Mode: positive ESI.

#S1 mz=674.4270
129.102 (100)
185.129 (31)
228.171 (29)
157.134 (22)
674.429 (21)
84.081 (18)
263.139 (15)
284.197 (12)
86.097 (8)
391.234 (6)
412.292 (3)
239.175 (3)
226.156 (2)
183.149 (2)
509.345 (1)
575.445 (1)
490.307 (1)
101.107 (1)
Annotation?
By mass alone: 86.097 C5H12N+, 84.081 C5H10N+. Retention time: 2.4 min.

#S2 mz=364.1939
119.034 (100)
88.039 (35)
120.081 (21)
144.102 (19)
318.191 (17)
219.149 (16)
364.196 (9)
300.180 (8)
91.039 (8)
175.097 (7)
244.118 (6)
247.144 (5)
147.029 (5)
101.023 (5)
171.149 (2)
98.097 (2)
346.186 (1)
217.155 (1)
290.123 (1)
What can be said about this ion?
By mass alone: 120.081 C8H10N+, 91.039 C3H7O3+, 88.039 C3H6NO2+. Formula candidates: C14H31NNaO8+ (77% of fragment height). Retention time: 2.4 min.

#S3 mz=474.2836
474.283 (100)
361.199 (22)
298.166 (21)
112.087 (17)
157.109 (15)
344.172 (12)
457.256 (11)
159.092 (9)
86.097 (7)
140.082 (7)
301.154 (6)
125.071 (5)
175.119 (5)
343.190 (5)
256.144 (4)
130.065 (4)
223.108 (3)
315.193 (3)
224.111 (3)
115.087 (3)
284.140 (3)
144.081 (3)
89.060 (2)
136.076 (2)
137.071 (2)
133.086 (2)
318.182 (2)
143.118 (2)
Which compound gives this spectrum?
[M+H]+ of C23H35N7O4; a weak lead is CCC(C)C(NC(=O)C(Cc1c[nH]c2ccccc12)NC(=O)C(N)CCCN=C(N)N)C(=O)O or something close to it. Class: Polypeptides. Retention time: 2.3 min.
Peak assignments: 86.097 C5H12N+ | 112.087 C5H10N3+ | 115.087 C5H11N2O+ | 125.071 C6H9N2O+ | 130.065 C9H8N+ | 136.076 C8H10NO+ | 137.071 C7H9N2O+ | 140.082 C6H10N3O+ | 143.118 C7H15N2O+ | 144.081 C10H10N+ | 157.109 C6H13N4O+ | 159.092 C10H11N2+ | 175.119 C6H15N4O2+ | 223.108 C11H15N2O3+ | 256.144 C15H18N3O+ | 284.140 C16H18N3O2+ | 298.166 C16H20N5O+ | 301.154 C17H21N2O3+ | 315.193 C16H23N6O+ | 318.182 C17H24N3O3+ | 344.172 C17H22N5O3+ | 361.199 C17H25N6O3+ | 457.256 C23H33N6O4+ | 474.283 C23H36N7O4+ (precursor)

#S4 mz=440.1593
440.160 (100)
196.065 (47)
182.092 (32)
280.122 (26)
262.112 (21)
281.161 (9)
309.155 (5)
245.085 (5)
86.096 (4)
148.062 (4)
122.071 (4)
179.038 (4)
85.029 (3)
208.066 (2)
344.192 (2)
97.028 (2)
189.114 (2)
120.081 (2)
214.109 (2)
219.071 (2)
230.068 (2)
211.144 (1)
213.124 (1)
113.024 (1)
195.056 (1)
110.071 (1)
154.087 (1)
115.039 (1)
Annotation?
By mass alone: 122.071 C6H8N3+, 86.096 C5H12N+, 85.029 C4H5O2+. Formula candidates: C18H26N5O6S+ (100% of fragment height). Retention time: 2.2 min.

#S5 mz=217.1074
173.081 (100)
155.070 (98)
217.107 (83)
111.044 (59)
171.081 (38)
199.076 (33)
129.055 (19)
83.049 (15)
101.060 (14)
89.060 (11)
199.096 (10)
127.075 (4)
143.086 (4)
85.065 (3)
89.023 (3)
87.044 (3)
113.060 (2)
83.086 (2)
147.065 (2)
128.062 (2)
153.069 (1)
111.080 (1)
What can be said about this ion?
[M+H]+ of C10H16O5; a weak lead is Lactone G (AA-DEG), O=C1CCCCC(=O)OCCOCCO1 or something close to it. Retention time: 2.4 min.
Peak assignments: 83.049 C5H7O+ | 89.060 C4H9O2+ | 101.060 C5H9O2+ | 111.044 C6H7O2+ | 127.075 C7H11O2+ | 129.055 C6H9O3+ | 155.070 C8H11O3+ | 173.081 C8H13O4+ | 199.096 C10H15O4+ | 217.107 C10H17O5+ (precursor)
Candidates for C10H16O5 [M+H]+, with the chance of each: Lactone G (AA-DEG), O=C1CCCCC(=O)OCCOCCO1 (38%) | other (62%)

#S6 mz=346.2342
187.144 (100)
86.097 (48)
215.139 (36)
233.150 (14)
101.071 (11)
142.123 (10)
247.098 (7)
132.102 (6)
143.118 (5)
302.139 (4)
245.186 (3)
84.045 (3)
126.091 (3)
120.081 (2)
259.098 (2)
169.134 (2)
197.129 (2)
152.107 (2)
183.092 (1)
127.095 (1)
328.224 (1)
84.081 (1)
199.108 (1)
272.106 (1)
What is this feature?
[M+H]+ of C16H31N3O5; a weak lead is Thr-Leu-Ile, CCC(C)C(NC(=O)C(CC(C)C)NC(=O)C(N)C(C)O)C(=O)O or something close to it. Class: Polypeptides. Retention time: 2.3 min.
Peak assignments: 86.097 C5H12N+ | 101.071 C4H9N2O+ | 132.102 C6H14NO2+ | 142.123 C8H16NO+ | 143.118 C7H15N2O+ | 187.144 C9H19N2O2+ | 215.139 C10H19N2O3+ | 233.150 C10H21N2O4+
Candidates for C16H31N3O5 [M+H]+, with the chance of each: Thr-Ile-Ile, CCC(C)C(NC(=O)C(NC(=O)C(N)C(C)O)C(C)CC)C(=O)O (13%) | Thr-Ile-Leu, CCC(C)C(NC(=O)C(N)C(C)O)C(=O)NC(CC(C)C)C(=O)O (7%) | Thr-Leu-Ile, CCC(C)C(NC(=O)C(CC(C)C)NC(=O)C(N)C(C)O)C(=O)O (5%) | other (75%)

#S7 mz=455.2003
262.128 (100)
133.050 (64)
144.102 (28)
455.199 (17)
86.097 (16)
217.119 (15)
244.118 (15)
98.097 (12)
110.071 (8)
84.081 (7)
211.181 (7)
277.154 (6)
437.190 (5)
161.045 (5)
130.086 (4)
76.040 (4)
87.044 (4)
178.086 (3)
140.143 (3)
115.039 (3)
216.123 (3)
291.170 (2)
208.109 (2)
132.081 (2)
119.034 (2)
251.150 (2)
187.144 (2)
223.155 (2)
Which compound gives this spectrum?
By mass alone: 98.097 C6H12N+, 86.097 C5H12N+, 84.081 C5H10N+. Formula candidates: C21H31N2O9+ (96% of fragment height). Retention time: 2.2 min.

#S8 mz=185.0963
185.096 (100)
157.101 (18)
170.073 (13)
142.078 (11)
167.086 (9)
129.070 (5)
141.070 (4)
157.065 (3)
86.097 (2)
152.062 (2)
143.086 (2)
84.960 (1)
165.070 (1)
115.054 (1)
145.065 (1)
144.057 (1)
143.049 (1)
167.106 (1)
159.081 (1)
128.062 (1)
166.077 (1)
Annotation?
Neutral losses: H2O to 167.086, CO to 157.101, C2H4 to 157.065, C2H2O to 143.086. By mass alone: 157.101 C12H13+, 143.086 C11H11+, 141.070 C11H9+, 129.070 C10H9+, 115.054 C9H7+. Retention time: 2.4 min.

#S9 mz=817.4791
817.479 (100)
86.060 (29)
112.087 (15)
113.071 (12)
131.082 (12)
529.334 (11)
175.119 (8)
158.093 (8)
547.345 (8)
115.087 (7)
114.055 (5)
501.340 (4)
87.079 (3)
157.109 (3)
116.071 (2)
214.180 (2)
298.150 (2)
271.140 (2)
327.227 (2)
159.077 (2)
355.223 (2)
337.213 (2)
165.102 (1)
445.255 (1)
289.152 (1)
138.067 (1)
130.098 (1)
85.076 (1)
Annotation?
By mass alone: 131.082 C5H11N2O2+, 116.071 C5H10NO2+, 115.087 C5H11N2O+, 114.055 C5H8NO2+, 113.071 C5H9N2O+, 86.060 C4H8NO+. Retention time: 2.3 min.

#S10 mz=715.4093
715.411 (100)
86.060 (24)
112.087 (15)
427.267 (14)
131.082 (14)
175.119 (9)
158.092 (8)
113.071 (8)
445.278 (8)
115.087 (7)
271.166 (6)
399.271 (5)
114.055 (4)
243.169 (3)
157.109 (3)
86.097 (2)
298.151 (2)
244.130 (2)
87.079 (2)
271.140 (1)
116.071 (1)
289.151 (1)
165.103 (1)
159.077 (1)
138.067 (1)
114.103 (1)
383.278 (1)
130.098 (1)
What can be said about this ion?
By mass alone: 158.092 C6H12N3O2+, 131.082 C5H11N2O2+, 115.087 C5H11N2O+, 114.055 C5H8NO2+, 113.071 C5H9N2O+, 86.097 C5H12N+, 86.060 C4H8NO+. Retention time: 2.4 min.

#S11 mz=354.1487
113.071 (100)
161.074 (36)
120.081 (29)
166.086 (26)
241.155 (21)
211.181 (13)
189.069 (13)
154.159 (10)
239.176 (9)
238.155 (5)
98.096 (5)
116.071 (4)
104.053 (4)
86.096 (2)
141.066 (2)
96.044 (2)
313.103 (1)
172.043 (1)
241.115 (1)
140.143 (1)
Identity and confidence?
[M+H]+ of C16H23N3O4S; probably Gly-Met-Phe, CSCCC(NC(=O)CN)C(=O)NC(Cc1ccccc1)C(=O)O or a near isomer. Class: Carboxylic acids and derivatives. Retention time: 2.3 min.
Peak assignments: 98.096 C6H12N+ | 113.071 C5H9N2O+ | 116.071 C5H10NO2+ | 120.081 C8H10N+ | 154.159 C10H20N+ | 161.074 C6H13N2OS+ | 166.086 C9H12NO2+ | 238.155 C12H20N3O2+ | 239.176 C13H23N2O2+ | 241.155 C12H21N2O3+
Candidates for C16H23N3O4S [M+H]+, with the chance of each: Gly-Met-Phe, CSCCC(NC(=O)CN)C(=O)NC(Cc1ccccc1)C(=O)O (71%) | other (29%)

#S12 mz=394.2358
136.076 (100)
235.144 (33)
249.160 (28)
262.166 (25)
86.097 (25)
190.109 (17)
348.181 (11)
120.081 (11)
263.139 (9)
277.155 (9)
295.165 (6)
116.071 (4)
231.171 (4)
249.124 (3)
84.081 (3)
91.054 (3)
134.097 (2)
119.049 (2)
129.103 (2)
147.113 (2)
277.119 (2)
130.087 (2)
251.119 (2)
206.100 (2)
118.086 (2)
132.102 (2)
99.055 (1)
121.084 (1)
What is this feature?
[M+H]+ of C20H31N3O5; a weak lead is Tyr-Leu-Val, CC(C)CC(NC(=O)C(N)Cc1ccc(O)cc1)C(=O)NC(C(=O)O)C(C)C or something close to it. Retention time: 2.3 min.
Peak assignments: 86.097 C5H12N+ | 120.081 C8H10N+ | 136.076 C8H10NO+ | 235.144 C13H19N2O2+ | 249.160 C14H21N2O2+ | 262.166 C12H24NO5+ | 263.139 C14H19N2O3+ | 277.155 C15H21N2O3+ | 295.165 C15H23N2O4+ | 348.181 C19H26NO5+
Candidates for C20H31N3O5 [M+H]+, with the chance of each: Tyr-Leu-Val, CC(C)CC(NC(=O)C(N)Cc1ccc(O)cc1)C(=O)NC(C(=O)O)C(C)C (35%) | Tyr-Ile-Val, CCC(C)C(NC(=O)C(N)Cc1ccc(O)cc1)C(=O)NC(C(=O)O)C(C)C (5%) | Tyr-Val-Leu, CC(C)CC(NC(=O)C(NC(=O)C(N)Cc1ccc(O)cc1)C(C)C)C(=O)O (4%) | other (56%)

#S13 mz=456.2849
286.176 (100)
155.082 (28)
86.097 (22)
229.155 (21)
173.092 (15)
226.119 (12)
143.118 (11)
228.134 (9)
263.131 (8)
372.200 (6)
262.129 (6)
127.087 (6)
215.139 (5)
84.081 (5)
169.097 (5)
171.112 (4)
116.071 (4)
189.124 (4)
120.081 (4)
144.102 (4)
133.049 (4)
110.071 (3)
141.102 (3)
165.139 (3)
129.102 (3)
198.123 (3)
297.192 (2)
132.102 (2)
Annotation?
By mass alone: 86.097 C5H12N+. Formula candidates: C26H38N3O4+ (92% of fragment height). Retention time: 2.3 min.

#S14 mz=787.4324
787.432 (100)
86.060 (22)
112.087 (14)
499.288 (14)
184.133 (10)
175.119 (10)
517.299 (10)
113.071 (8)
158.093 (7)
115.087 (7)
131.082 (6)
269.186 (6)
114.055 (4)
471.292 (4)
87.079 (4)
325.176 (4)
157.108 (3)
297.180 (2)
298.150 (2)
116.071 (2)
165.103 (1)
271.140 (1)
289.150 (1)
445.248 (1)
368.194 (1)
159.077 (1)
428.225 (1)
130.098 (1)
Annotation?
By mass alone: 165.103 C9H13N2O+, 159.077 C6H11N2O3+, 131.082 C5H11N2O2+, 116.071 C5H10NO2+, 115.087 C5H11N2O+, 114.055 C5H8NO2+, 113.071 C5H9N2O+, 86.060 C4H8NO+. Retention time: 2.3 min.

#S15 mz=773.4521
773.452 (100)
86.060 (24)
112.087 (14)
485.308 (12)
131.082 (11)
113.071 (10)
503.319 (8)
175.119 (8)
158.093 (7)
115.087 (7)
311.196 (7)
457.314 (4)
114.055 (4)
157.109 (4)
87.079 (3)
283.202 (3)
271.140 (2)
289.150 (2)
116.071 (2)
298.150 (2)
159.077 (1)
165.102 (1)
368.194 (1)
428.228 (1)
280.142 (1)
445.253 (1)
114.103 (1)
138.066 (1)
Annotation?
By mass alone: 131.082 C5H11N2O2+, 116.071 C5H10NO2+, 115.087 C5H11N2O+, 114.055 C5H8NO2+, 113.071 C5H9N2O+, 86.060 C4H8NO+. Retention time: 2.3 min.

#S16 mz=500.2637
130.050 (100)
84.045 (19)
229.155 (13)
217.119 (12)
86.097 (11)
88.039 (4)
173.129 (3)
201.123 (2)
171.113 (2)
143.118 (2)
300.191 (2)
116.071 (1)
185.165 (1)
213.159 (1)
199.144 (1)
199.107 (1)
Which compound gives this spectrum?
By mass alone: 130.050 C5H8NO3+, 86.097 C5H12N+, 84.045 C4H6NO+. Retention time: 2.4 min.

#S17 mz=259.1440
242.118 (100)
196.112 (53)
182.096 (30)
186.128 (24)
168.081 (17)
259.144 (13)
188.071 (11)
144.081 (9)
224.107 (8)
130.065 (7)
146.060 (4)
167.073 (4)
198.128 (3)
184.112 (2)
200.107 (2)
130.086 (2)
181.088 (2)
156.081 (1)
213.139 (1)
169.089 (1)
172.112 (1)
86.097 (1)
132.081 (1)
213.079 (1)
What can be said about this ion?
Tentatively CCCC1NC(C(=O)O)Cc2c1[nH]c1ccccc21 (C15H18N2O2, [M+H]+). Retention time: 2.4 min.
Peak assignments: 130.065 C9H8N+ | 144.081 C10H10N+ | 146.060 C9H8NO+ | 168.081 C12H10N+ | 182.096 C13H12N+ | 186.128 C13H16N+ | 188.071 C11H10NO2+ | 196.112 C14H14N+ | 224.107 C15H14NO+ | 242.118 C15H16NO2+ | 259.144 C15H19N2O2+ (precursor)
Candidates for C15H18N2O2 [M+H]+, with the chance of each: CCCC1NC(C(=O)O)Cc2c1[nH]c1ccccc21 (53%) | CCC1(C)NC(C(=O)O)Cc2c1[nH]c1ccccc21 (6%) | CC(C)C1NC(C(=O)O)Cc2c1[nH]c1ccccc21 (3%) | other (38%)

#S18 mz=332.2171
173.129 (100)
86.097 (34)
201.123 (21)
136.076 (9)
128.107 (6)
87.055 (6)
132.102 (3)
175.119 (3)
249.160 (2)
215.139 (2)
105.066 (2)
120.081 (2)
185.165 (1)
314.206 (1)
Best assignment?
[M+H]+ of C15H29N3O5; a weak lead is Ser-Ile-Leu, CCC(C)C(NC(=O)C(N)CO)C(=O)NC(CC(C)C)C(=O)O or something close to it. Retention time: 2.2 min.
Peak assignments: 86.097 C5H12N+ | 87.055 C3H7N2O+ | 128.107 C7H14NO+ | 136.076 C8H10NO+ | 173.129 C8H17N2O2+ | 201.123 C9H17N2O3+
Candidates for C15H29N3O5 [M+H]+, with the chance of each: Ser-Ile-Ile, CCC(C)C(NC(=O)C(NC(=O)C(N)CO)C(C)CC)C(=O)O (16%) | Ser-Ile-Leu, CCC(C)C(NC(=O)C(N)CO)C(=O)NC(CC(C)C)C(=O)O (10%) | Ser-Leu-Leu, CC(C)CC(NC(=O)C(CC(C)C)NC(=O)C(N)CO)C(=O)O (4%) | Ser-Leu-Ile, CCC(C)C(NC(=O)C(CC(C)C)NC(=O)C(N)CO)C(=O)O (4%) | other (66%)

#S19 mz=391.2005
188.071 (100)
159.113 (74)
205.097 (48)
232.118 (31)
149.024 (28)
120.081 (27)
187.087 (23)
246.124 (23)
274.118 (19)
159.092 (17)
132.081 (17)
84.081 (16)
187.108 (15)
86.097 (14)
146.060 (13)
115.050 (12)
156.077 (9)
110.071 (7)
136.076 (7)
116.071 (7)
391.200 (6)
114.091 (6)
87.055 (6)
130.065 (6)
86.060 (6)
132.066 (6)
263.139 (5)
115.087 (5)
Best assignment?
[M+H]+ of C19H26N4O5; a weak lead is CC(C)C(NC(=O)C(N)CO)C(=O)NC(Cc1c[nH]c2ccccc12)C(=O)O or something close to it. Retention time: 2.3 min.
Peak assignments: 84.081 C5H10N+ | 86.060 C4H8NO+ | 86.097 C5H12N+ | 87.055 C3H7N2O+ | 110.071 C5H8N3+ | 114.091 C6H12NO+ | 115.050 C4H7N2O2+ | 115.087 C5H11N2O+ | 116.071 C5H10NO2+ | 120.081 C8H10N+ | 130.065 C9H8N+ | 132.066 C5H10NO3+ | 132.081 C9H10N+ | 136.076 C8H10NO+ | 146.060 C9H8NO+ | 149.024 C8H5O3+ | 156.077 C6H10N3O2+ | 159.092 C10H11N2+ | 159.113 C7H15N2O2+ | 187.087 C11H11N2O+ | 187.108 C8H15N2O3+ | 188.071 C11H10NO2+ | 205.097 C11H13N2O2+ | 232.118 C10H18NO5+ | 246.124 C13H16N3O2+ | 263.139 C14H19N2O3+ | 274.118 C14H16N3O3+ | 391.200 C19H27N4O5+ (precursor)
Candidates for C19H26N4O5 [M+H]+, with the chance of each: CC(C)C(N)C(=O)NC(CO)C(=O)NC(Cc1c[nH]c2ccccc12)C(=O)O (21%) | CC(C)C(NC(=O)C(N)CO)C(=O)NC(Cc1c[nH]c2ccccc12)C(=O)O (3%) | other (76%)

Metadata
Sample origin: Amycolatopsis
Acquired on: Q-Exactive
Preparation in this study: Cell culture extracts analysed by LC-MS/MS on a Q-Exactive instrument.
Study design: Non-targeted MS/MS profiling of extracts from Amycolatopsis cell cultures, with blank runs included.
Material: cell culture extract
Method: Q-Exactive LC-MS/MS
Data set: Amycolatopsis Extracts
Keywords: Amycolatopsis, LC-MS/MS, extracts
